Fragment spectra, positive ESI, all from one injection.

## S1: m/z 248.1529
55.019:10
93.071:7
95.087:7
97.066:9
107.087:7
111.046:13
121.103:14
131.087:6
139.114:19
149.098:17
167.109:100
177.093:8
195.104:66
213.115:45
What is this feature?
Precursor loses H2O + NH3 to 213.115. Small ions: 97.066 C6H9O+, 95.087 C7H11+, 55.019 C3H3O+. It comes off at 267 s.

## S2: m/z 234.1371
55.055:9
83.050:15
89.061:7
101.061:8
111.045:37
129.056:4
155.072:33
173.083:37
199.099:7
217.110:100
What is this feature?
Precursor loses NH3 to 217.110. Small ions: 83.050 C5H7O+, 55.055 C4H7+. It comes off at 267 s.

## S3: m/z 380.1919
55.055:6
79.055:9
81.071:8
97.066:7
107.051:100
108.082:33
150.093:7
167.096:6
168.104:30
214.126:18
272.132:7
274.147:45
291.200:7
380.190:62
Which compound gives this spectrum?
Composition C16H30NO9+; not identified further. A better scan would help confirm this. It comes off at 267 s.

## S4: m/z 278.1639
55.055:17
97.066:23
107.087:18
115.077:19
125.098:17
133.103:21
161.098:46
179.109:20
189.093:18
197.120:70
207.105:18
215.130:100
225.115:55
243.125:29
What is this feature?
Precursor loses H2O + NH3 to 243.125. Small ions: 107.087 C8H11+, 97.066 C6H9O+, 55.055 C4H7+. It comes off at 267 s.

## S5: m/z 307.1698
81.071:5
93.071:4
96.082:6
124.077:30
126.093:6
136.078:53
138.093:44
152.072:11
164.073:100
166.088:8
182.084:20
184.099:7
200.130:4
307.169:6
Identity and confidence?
Small ions: 96.082 C6H10N+, 81.071 C6H9+. It comes off at 267 s.

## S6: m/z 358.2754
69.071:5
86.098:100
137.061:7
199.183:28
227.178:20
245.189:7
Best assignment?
Formula candidates: C23H36NO2+, score 0.73. Top candidate: [M+H]+ of C23H35NO2. Under C23H36NO2+: main product ions: 245.189 C17H25O+, 227.178 C17H23+, 86.098 C5H12N+, 69.071 C5H9+. It comes off at 269 s.

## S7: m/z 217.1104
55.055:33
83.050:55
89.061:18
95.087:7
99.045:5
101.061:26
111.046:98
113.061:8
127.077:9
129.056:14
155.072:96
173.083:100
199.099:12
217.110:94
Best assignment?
Precursor loses H2O to 199.099. Small ions: 127.077 C7H11O2+, 101.061 C5H9O2+, 95.087 C7H11+, 83.050 C5H7O+, 55.055 C4H7+. It comes off at 270 s.

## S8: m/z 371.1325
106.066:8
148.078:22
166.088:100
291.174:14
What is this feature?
Precursor loses SO3 to 291.174. Small ions: 106.066 C7H8N+. It comes off at 270 s.

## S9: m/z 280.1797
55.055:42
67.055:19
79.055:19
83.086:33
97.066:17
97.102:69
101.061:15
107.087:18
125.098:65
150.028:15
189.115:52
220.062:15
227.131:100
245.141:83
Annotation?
Precursor loses H2O + NH3 to 245.141, C3H9NO2 to 189.115. Small ions: 107.087 C8H11+, 97.102 C7H13+, 83.086 C6H11+, 79.055 C6H7+, 67.055 C5H7+, 55.055 C4H7+. It comes off at 271 s.

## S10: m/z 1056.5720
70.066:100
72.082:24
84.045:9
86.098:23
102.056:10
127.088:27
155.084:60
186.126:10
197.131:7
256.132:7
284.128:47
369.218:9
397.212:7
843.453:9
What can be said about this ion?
Small ions: 102.056 C4H8NO2+, 86.098 C5H12N+, 84.045 C4H6NO+, 72.082 C4H10N+, 70.066 C4H8N+. It comes off at 271 s.

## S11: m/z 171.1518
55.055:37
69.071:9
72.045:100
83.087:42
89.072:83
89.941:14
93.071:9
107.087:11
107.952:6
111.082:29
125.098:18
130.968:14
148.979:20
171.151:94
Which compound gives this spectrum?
Small ions: 111.082 C7H11O+, 89.072 C3H9N2O+, 83.087 C6H11+, 72.045 C3H6NO+, 69.071 C5H9+, 55.055 C4H7+. It comes off at 272 s.

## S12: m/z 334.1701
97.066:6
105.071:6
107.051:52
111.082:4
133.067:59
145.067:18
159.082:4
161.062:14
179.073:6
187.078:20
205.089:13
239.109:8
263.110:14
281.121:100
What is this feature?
Tentative composition C15H28NO5S+. The call may need more than this one scan. (p = 0.66). It comes off at 272 s.
Peaks:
- 97.066 C6H9O+
- 105.071 C8H9+
- 145.067 C7H13OS+
- 161.062 C7H13O2S+
- 179.073 C7H15O3S+
- 187.078 C9H15O2S+
- 205.089 C9H17O3S+
- 239.109 C13H19O2S+
- 263.110 C15H19O2S+
- 281.121 C15H21O3S+

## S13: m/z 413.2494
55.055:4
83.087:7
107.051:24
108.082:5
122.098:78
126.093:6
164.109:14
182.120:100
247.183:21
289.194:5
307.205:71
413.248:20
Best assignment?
Small ions: 108.082 C7H10N+, 83.087 C6H11+. It comes off at 272 s.

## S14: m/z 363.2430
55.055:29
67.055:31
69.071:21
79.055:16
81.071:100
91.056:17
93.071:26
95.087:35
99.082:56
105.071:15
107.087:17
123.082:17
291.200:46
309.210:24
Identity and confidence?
Precursor loses 3 H2O to 309.210. Small ions: 107.087 C8H11+, 95.087 C7H11+, 93.071 C7H9+, 81.071 C6H9+, 79.055 C6H7+, 69.071 C5H9+, 67.055 C5H7+, 55.055 C4H7+. It comes off at 274 s.

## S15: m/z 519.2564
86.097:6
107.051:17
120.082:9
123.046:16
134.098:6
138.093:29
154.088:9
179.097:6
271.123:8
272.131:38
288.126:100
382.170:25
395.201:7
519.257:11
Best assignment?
Tentative composition C24H40KN4O6+. Another ion of the same compound would help confirm this. Some main peaks are unassigned, so the spectrum may be mixed. It comes off at 274 s.

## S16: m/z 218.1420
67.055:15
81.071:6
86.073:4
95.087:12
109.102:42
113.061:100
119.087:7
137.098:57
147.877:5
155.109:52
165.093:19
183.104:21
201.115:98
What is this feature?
Precursor loses NH3 to 201.115, H2O + NH3 to 183.104. Small ions: 109.102 C8H13+, 95.087 C7H11+, 81.071 C6H9+, 67.055 C5H7+. It comes off at 274 s.

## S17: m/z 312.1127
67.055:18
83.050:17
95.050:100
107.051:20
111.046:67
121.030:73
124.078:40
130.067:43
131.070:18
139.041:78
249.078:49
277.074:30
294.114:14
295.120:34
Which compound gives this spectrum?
Precursor loses H2O + NH3 to 277.074. Small ions: 95.050 C6H7O+, 83.050 C5H7O+, 67.055 C5H7+. It comes off at 275 s.

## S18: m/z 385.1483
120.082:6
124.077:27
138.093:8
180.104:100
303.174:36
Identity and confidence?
Tentative composition C16H26NaO9+. Another ion of the same compound would help confirm this. Some main peaks are unassigned, so the spectrum may be mixed. It comes off at 276 s.

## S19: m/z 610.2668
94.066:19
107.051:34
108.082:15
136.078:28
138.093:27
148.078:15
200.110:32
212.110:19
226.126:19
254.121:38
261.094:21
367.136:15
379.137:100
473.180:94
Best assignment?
Small ions: 108.082 C7H10N+, 94.066 C6H8N+. It comes off at 277 s.

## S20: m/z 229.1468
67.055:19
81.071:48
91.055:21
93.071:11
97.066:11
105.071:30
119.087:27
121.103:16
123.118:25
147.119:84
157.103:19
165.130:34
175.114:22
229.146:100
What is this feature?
Precursor loses 3 H2O to 175.114, CH2O2 + H2O to 165.130. Small ions: 93.071 C7H9+, 81.071 C6H9+, 67.055 C5H7+. It comes off at 278 s.

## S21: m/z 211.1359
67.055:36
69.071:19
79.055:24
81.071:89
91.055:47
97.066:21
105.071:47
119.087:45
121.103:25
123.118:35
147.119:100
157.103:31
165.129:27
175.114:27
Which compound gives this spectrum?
Precursor loses 2 H2O to 175.114, CH2O2 to 165.129, 3 H2O to 157.103, CH2O2 + H2O to 147.119. Small ions: 97.066 C6H9O+, 91.055 C7H7+. It comes off at 279 s.

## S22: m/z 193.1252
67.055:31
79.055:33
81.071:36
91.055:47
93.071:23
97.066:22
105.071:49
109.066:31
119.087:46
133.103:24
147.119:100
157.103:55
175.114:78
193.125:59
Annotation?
Precursor loses H2O to 175.114, 2 H2O to 157.103, CH2O2 to 147.119, C2H4O2 to 133.103. Small ions: 97.066 C6H9O+, 93.071 C7H9+, 91.055 C7H7+, 81.071 C6H9+, 79.055 C6H7+. It comes off at 279 s.

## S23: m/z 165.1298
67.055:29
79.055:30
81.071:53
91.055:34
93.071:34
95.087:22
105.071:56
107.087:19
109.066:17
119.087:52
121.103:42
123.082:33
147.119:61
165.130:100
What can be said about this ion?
Precursor loses H2O to 147.119, C3H6 to 123.082, C2H6O to 119.087, C4H8 to 109.066. Small ions: 107.087 C8H11+, 95.087 C7H11+, 93.071 C7H9+, 91.055 C7H7+, 81.071 C6H9+, 79.055 C6H7+, 67.055 C5H7+. It comes off at 279 s.

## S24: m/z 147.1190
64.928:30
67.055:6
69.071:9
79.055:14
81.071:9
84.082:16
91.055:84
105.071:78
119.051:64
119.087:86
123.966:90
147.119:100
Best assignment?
Precursor loses C2H4 to 119.087, C3H6 to 105.071, C4H8 to 91.055, C5H8 to 79.055. Small ions: 91.055 C7H7+, 81.071 C6H9+, 79.055 C6H7+, 69.071 C5H9+, 67.055 C5H7+. It comes off at 280 s.

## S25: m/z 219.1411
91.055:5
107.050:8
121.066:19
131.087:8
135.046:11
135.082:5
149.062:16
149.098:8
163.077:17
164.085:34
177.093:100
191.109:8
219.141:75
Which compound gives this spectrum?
Precursor loses C3H6 to 177.093, C4H8 to 163.077. Small ions: 107.050 C7H7O+. Formula candidates: C11H23O2S+, score 0.31. It comes off at 280 s.

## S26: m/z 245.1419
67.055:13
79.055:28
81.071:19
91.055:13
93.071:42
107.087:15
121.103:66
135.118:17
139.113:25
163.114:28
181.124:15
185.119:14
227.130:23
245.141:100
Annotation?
Precursor loses H2O to 227.130, C2H4O2 to 185.119. Small ions: 107.087 C8H11+, 93.071 C7H9+, 81.071 C6H9+, 79.055 C6H7+, 67.055 C5H7+. It comes off at 280 s.

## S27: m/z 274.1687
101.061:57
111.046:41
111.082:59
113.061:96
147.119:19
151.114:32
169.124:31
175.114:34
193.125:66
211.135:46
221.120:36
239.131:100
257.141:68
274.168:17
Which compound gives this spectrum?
Precursor loses NH3 to 257.141, H2O + NH3 to 239.131. It comes off at 280 s.

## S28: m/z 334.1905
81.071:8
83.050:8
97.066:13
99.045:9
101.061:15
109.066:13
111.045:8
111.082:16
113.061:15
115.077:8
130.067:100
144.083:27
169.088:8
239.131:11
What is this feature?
Small ions: 111.082 C7H11O+, 111.045 C6H7O2+, 109.066 C7H9O+, 101.061 C5H9O2+, 99.045 C5H7O2+, 83.050 C5H7O+, 81.071 C6H9+. It comes off at 281 s.

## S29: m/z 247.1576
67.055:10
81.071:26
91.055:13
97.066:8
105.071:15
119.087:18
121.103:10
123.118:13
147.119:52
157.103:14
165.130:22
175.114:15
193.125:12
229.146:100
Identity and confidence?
Precursor loses H2O to 229.146, 3 H2O to 193.125. Small ions: 81.071 C6H9+, 67.055 C5H7+. It comes off at 282 s.

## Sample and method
Source: Mus musculus
Acquired on: Q Exactive
Study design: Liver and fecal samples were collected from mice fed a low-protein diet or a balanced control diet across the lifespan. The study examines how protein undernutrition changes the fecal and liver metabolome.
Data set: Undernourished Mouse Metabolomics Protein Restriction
